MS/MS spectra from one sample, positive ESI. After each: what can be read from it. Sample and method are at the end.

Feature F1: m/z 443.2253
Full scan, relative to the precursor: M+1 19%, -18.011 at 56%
123.0414|3674 (C5H8NaO2+);123.0802|1638 (C8H11O+);137.0571|2820 (C6H10NaO2+);181.0833|3552 (C8H14NaO3+);183.0627|1351 (C7H12NaO4+);195.0992|2072 (C9H16NaO3+);197.0781|2856 (C8H14NaO4+);211.0939|1313 (C9H16NaO4+);235.1303|1348 (C12H20NaO3+);237.1097|2223 (C11H18NaO4+);251.1254|1389 (C12H20NaO4+);255.1202|3630 (C11H20NaO5+);295.1513|1299 (C14H24NaO5+);443.2245|10000 (C20H36NaO9+ precursor)
ID: Ion C20H36NaO9+, likely [M+Na]+ of C20H36O9; structure open. It comes off at 1007 s. CE 20.

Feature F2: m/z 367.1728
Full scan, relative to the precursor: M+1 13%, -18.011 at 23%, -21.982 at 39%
69.0697|4604 (C5H9+);95.0853|4167 (C7H11+);97.0645|4355 (C6H9O+);109.1009|5488 (C8H13+);121.0620|3374 (C6H10NaO+);121.1010|3518 (C9H13+);123.0414|10000 (C5H8NaO2+);123.0802|7373 (C8H11O+);181.0836|3367 (C8H14NaO3+);195.0992|3945 (C9H16NaO3+);209.0783|3982 (C9H14NaO4+);223.0938|4521 (C10H16NaO4+);237.1094|4844 (C11H18NaO4+);265.1407|3584 (C13H22NaO4+)
ID: Tentative composition C17H28NaO7+. It comes off at 1008 s. CE 35.

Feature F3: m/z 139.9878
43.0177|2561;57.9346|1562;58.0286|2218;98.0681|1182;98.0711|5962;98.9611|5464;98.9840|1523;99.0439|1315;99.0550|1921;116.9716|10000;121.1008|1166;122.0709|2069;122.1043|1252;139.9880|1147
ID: Likely inorganic or metal-containing ion. It comes off at 1008 s. CE 20.

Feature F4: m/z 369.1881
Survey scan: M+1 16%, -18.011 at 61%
95.0853|2191 (C7H11+);97.0645|2581 (C6H9O+);109.1009|3933 (C8H13+);123.0414|10000 (C5H8NaO2+);123.0801|3167 (C8H11O+);125.0207|2222 (C4H6NaO3+);147.1165|2593 (C11H15+);161.1322|2277 (C12H17+);181.0835|7002 (C8H14NaO3+);183.0626|6416 (C7H12NaO4+);195.0988|2485 (C9H16NaO3+);209.0783|6172 (C9H14NaO4+);223.0941|2849 (C10H16NaO4+);237.1095|6675 (C11H18NaO4+)
ID: Ion C17H30NaO7+, likely [M+Na]+ of C17H30O7; structure open. It comes off at 1009 s. CE 35.

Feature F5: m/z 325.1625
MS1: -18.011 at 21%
95.0853|1052 (C7H11+);97.0646|1729 (C6H9O+);109.1011|1049 (C8H13+);113.0595|1215 (C6H9O2+);121.1009|2421 (C9H13+);123.0411|1561 (C5H8NaO2+);123.0801|4116 (C8H11O+);137.0960|1118 (C9H13O+);139.1114|1140 (C9H15O+);169.0856|1990 (C9H13O3+);181.0830|1058 (C8H14NaO3+);193.0836|1798 (C9H14NaO3+);237.1096|1896 (C11H18NaO4+ (C4H8O2 lost));325.1619|10000 (C15H26NaO6+ precursor)
ID: Tentative composition C15H26NaO6+. This spectrum alone may not be enough to confirm it. It comes off at 1009 s. CE 20.

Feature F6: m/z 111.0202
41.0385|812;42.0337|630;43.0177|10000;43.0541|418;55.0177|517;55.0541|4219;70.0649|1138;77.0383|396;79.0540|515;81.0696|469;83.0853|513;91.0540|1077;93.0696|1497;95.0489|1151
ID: Fragments with one fitting formula: 55.0177 C3H3O+, 43.0177 C2H3O+. No confident formula. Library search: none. It comes off at 1009 s. CE 35.

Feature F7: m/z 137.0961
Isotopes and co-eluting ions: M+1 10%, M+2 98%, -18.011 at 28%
41.0385|1376 (C3H5+ (C6H8O lost));43.0177|10000 (C2H3O+ (C7H10 lost));55.0540|1578 (C4H7+ (C5H6O lost));67.0540|4080 (C5H7+ (C4H6O lost));79.0540|2869 (C6H7+ (C3H6O lost));81.0697|1438 (C6H9+ (C3H4O lost));91.0540|1261 (C7H7+ (C2H6O lost));95.0489|962 (C6H7O+ (C3H6 lost));95.0853|1576 (C7H11+ (C2H2O lost));107.0489|1959 (C7H7O+ (C2H6 lost));109.0646|776 (C7H9O+ (C2H4 lost));121.0882|989;122.0723|2661 (C8H10O+•);137.0956|809 (C9H13O+ precursor)
ID: Ion C9H13O+, likely [M+H]+ of C9H12O; structure open. It comes off at 1010 s. CE 45.

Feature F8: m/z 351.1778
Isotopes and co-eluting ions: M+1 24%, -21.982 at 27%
69.0696|4292 (C5H9+);83.0853|3015 (C6H11+);95.0853|6250 (C7H11+);97.0646|7646 (C6H9O+);109.1009|9131 (C8H13+);111.0801|3198 (C7H11O+);121.1009|3730 (C9H13+);123.0413|7686 (C5H8NaO2+);123.0803|10000 (C8H11O+);123.1167|3594 (C9H15+);137.0959|4160 (C9H13O+);235.0944|2932 (C11H16NaO4+);293.1357|6875 (C14H22NaO5+ (C3H6O lost));351.1773|6592 (C17H28NaO6+ precursor)
ID: Ion C17H28NaO6+, likely [M+Na]+ of C17H28O6; structure open. It comes off at 1010 s. CE 35.

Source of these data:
Sample origin: Homo sapiens
Instrument: Thermo Orbitrap Fusion Lumos Tribrid
Study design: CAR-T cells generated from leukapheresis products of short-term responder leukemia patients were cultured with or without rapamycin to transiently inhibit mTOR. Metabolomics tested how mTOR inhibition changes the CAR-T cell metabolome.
Sample: material: CAR-T cells; method: reversed-phase positive mode; health: leukemia, short-term responder to CD19 CAR T therapy; treatment: untreated control
Title: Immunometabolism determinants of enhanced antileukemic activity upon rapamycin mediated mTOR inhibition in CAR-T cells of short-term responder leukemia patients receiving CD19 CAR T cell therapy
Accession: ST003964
